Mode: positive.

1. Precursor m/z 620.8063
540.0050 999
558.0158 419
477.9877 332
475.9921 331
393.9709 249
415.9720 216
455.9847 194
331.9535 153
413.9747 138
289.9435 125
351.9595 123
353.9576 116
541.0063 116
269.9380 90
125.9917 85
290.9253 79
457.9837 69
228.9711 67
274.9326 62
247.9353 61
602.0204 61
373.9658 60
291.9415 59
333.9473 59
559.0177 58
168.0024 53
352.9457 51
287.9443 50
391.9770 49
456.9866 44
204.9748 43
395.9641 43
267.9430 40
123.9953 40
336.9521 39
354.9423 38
Reads as inorganic or metal-containing ion. (p = 0.80). Elutes at 45 s.

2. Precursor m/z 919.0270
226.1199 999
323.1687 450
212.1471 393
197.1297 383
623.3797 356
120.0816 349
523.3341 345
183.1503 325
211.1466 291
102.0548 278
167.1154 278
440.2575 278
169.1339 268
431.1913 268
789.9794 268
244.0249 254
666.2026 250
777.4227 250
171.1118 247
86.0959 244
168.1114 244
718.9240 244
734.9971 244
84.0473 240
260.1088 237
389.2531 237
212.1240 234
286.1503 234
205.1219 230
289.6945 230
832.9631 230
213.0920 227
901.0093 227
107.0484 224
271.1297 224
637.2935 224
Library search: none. No confident formula. Losses from the precursor: C5H7NO3 to 789.9794. By mass alone: 120.0816 C8H10N+, 102.0548 C4H8NO2+, 86.0959 C5H12N+. Commonly read as 120.0816 (phenylalanine immonium), 86.0959 (leucine or isoleucine immonium), though other structures fit. Elutes at 306 s.

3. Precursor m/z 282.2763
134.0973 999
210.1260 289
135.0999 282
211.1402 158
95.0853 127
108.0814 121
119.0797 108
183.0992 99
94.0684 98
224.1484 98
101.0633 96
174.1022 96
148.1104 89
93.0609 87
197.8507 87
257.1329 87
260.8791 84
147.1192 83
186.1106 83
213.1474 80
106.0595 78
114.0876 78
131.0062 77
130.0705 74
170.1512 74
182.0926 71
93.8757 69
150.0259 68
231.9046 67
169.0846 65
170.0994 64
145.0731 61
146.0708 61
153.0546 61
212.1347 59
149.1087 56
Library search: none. No confident formula. Elutes at 508 s.

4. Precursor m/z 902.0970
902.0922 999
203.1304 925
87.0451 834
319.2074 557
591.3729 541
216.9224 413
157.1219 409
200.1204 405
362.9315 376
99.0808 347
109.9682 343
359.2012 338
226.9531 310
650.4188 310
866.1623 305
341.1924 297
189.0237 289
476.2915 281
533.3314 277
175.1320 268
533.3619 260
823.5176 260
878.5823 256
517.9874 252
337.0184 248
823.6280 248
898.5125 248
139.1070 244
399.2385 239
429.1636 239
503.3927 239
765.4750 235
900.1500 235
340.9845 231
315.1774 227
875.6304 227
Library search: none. No confident formula. By mass alone: 87.0451 C4H7O2+. Elutes at 640 s.

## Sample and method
Acquired on: maXis
Study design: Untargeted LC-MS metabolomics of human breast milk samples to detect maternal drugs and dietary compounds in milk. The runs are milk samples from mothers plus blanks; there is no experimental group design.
Method: RPLC positive mode, maXis impact HD
Run type: blank
Title: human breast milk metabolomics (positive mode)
Tags: breast milk, prenatal, drugs
